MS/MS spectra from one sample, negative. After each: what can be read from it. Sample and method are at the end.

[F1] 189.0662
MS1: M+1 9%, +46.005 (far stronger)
64.0193 ... 100 C4H2N-
65.9978 ... 5 C3NO-
115.0277 ... 25
143.0277 ... 13
Result: Best ion formula, uncertain: C10H9N2O2-. (p = 0.78). Retention time: 24 s. Collision energy 30.

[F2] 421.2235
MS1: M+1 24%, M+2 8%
80.9652 ... 100 HO3S-
227.1279 ... 2
291.0923 ... 2
421.2250 ... 60 C20H37O7S- precursor
Result: Tentatively Docusate, CCCCC(CC)COC(=O)CC(C(=O)OCC(CC)CCCC)S(=O)(=O)O (C20H38O7S, [M-H]-). Class: Fatty Acyls. (p = 0.52). Retention time: 24 s. Collision energy 30.
Chance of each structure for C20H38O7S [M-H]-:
Docusate, CCCCC(CC)COC(=O)CC(C(=O)OCC(CC)CCCC)S(=O)(=O)O (0.52)
CC(COC(=O)CC(C(=O)OCC(C)CC(C)(C)C)S(=O)(=O)O)CC(C)(C)C (0.09)
1,4-dioctoxy-1,4-dioxobutane-2-sulfonic acid, CCCCCCCCOC(=O)CC(C(=O)OCCCCCCCC)S(=O)(=O)O (0.08)
1,4-di(octan-4-yloxy)-1,4-dioxobutane-2-sulfonic acid, CCCCC(CCC)OC(=O)CC(C(=O)OC(CCC)CCCC)S(=O)(=O)O (0.05)
1,4-di(octan-2-yloxy)-1,4-dioxobutane-2-sulfonic acid, CCCCCCC(C)OC(=O)CC(C(=O)OC(C)CCCCCC)S(=O)(=O)O (0.04)
other (0.22)

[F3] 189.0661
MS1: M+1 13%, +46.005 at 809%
64.0189 ... 100 C4H2N-
64.0675 ... 5
115.0312 ... 59
143.0216 ... 5
Result: Best ion formula, uncertain: C10H9N2O2-. (p = 0.78). Retention time: 25 s. Collision energy 30.

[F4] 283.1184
65.0277 ... 9
65.9990 ... 100 C3NO-
66.0341 ... 10 C4H4N-
79.9579 ... 3
95.9496 ... 4
96.9563 ... 5
96.9651 ... 4
109.0147 ... 2
112.0405 ... 31 C5H6NO2-
131.0153 ... 8
131.0630 ... 4
137.0356 ... 4 C6H5N2O2-
138.0550 ... 76 C7H8NO2-
163.0209 ... 20
170.0494 ... 3
182.0800 ... 6
210.0647 ... 10
229.1043 ... 9
247.1007 ... 2
Result: Best ion formula, uncertain: C15H15N4O2-. (p = 0.68). Retention time: 25 s. Collision energy 30.

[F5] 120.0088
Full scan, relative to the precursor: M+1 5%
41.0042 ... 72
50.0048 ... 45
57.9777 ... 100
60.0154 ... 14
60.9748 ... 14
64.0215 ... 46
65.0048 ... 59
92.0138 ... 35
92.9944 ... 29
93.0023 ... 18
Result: Best ion formula, uncertain: C6H2NO2-. Another ion of the same compound would help confirm this. Retention time: 25 s. Collision energy 30.

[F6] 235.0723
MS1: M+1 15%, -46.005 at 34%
50.0042 ... 2
65.9986 ... 100 C3NO-
89.0141 ... 11
90.0218 ... 60
91.0300 ... 26 C5H3N2-
96.9597 ... 5
112.0401 ... 59 C5H6NO2-
118.0192 ... 9
133.0057 ... 2
134.0256 ... 1
135.0185 ... 4
161.0347 ... 2
163.0515 ... 17 C8H7N2O2- loss of C3H4O2
235.0752 ... 5 C11H11N2O4- precursor
Result: Best ion formula, uncertain: C11H11N2O4-. (p = 0.85). Retention time: 25 s. Collision energy 30.

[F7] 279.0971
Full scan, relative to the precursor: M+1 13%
45.0345 ... 3
52.0191 ... 16 C3H2N-
54.0353 ... 7 C3H4N-
64.0200 ... 52 C4H2N-
65.9986 ... 100 C3NO-
80.0133 ... 4 C4H2NO-
90.0334 ... 22
95.0016 ... 4
96.9603 ... 13
97.0153 ... 2
98.0226 ... 4
112.0394 ... 12 C5H6NO2-
115.0289 ... 9
120.0095 ... 15
126.0549 ... 3
131.0240 ... 4
134.0250 ... 7 C7H4NO2-
137.9826 ... 2
140.0371 ... 3
143.0249 ... 5
154.0488 ... 9
159.0190 ... 4
160.0029 ... 5
162.0540 ... 31
187.0212 ... 2
205.0635 ... 3
212.0550 ... 4 C9H10NO5- loss of C4H5N
234.0805 ... 6
Result: Likely formula C13H16N2O5 ([M-H]-, ion C13H15N2O5-). (p = 0.77). Retention time: 25 s. Collision energy 30.

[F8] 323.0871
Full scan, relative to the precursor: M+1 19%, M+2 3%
64.0195 ... 3
65.9990 ... 72 C3NO-
92.0135 ... 1
112.0400 ... 100 C5H6NO2-
120.0090 ... 55
139.0383 ... 3
154.0513 ... 2
162.0553 ... 2
166.0497 ... 5 C8H8NO3-
Result: Best ion formula, uncertain: C14H15N2O7-. (p = 0.67). Retention time: 25 s. Collision energy 30.

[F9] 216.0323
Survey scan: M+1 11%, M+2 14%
69.9758 ... 98 C2NS-
113.9649 ... 45 C3NO2S-
114.9728 ... 2
126.9063 ... 3
143.0048 ... 100
Result: Best ion formula, uncertain: C8H10NO4S-. (p = 0.68). Retention time: 26 s. Collision energy 30.

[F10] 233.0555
64.0196 ... 100 C4H2N-
65.9989 ... 2
143.0252 ... 2
Result: Best ion formula, uncertain: C11H9N2O4-. Another ion of the same compound would help confirm this. (p = 0.88). Retention time: 26 s. Collision energy 30.

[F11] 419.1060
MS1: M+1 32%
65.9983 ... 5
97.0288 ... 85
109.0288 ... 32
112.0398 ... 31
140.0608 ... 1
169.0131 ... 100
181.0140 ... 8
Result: Formula candidates: C14H19N4O11- 0.19; C12H24N2O12P- 0.09. Retention time: 26 s. Collision energy 30.

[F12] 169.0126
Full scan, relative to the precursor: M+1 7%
69.0349 ... 67 C4H5O- loss of C3O4
69.9777 ... 13
92.0135 ... 16
95.9793 ... 100
97.0293 ... 81 C5H5O2- loss of C2O3
Result: Likely formula C7H6O5 ([M-H]-, ion C7H5O5-). A better scan would help confirm this. (p = 0.85). Retention time: 27 s. Collision energy 30.
Chance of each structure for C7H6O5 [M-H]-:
6-oxohepta-2,4-dienedioic acid, O=C(O)C=CC=CC(=O)C(=O)O (0.29)
3-formylhexa-2,4-dienedioic acid, O=CC(C=CC(=O)O)=CC(=O)O (0.12)
4-hydroxy-3,5-dioxocyclohexene-1-carboxylic acid, O=C(O)C1=CC(=O)C(O)C(=O)C1 (0.06)
other (0.53)

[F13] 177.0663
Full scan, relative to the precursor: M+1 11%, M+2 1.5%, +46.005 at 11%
50.0036 ... 1
52.0193 ... 100 C3H2N-
65.9980 ... 1
88.0049 ... 2
103.0284 ... 3
105.0475 ... 2
Result: Best ion formula, uncertain: C9H9N2O2-. (p = 0.68). Retention time: 27 s. Collision energy 30.

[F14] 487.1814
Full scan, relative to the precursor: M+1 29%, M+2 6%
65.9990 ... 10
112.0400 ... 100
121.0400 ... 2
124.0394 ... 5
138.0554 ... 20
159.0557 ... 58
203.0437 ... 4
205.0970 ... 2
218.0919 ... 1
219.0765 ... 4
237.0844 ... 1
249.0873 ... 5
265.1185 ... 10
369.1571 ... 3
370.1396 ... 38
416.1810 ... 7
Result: Formula candidates: C23H27N4O8- 0.11. Retention time: 27 s. Collision energy 30.

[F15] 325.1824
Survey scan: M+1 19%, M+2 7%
65.9986 ... 1
96.9599 ... 1
112.0398 ... 1
183.0109 ... 7 C8H7O3S-
184.0194 ... 1
311.1633 ... 1
325.1823 ... 100 C18H29O3S- precursor
Result: Likely formula C18H30O3S ([M-H]-, ion C18H29O3S-). Class: Benzene and substituted derivatives. A better scan would help confirm this. (p = 0.93). Retention time: 27 s. Collision energy 30.
Chance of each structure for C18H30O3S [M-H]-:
4-dodecan-3-ylbenzenesulfonic acid, CCCCCCCCCC(CC)c1ccc(S(=O)(=O)O)cc1 (0.16)
4-dodecan-6-ylbenzenesulfonic acid, CCCCCCC(CCCCC)c1ccc(S(=O)(=O)O)cc1 (0.11)
4-dodecan-2-ylbenzenesulfonic acid, CCCCCCCCCCC(C)c1ccc(S(=O)(=O)O)cc1 (0.06)
Dodecylbenzenesulfonic acid, CCCCCCCCCCCCc1ccc(S(=O)(=O)O)cc1 (0.05)
other (0.62)

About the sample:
Acquired on: ABI Sciex 6600 TripleTOF
This injection: method: HILIC, negative mode; run type: pooled QC; sample source: holobiont; chromatography: HILIC; ACQUITY UPLC BEH Amide (100 x 2.1mm,1.7um); material: Holobiont
Title: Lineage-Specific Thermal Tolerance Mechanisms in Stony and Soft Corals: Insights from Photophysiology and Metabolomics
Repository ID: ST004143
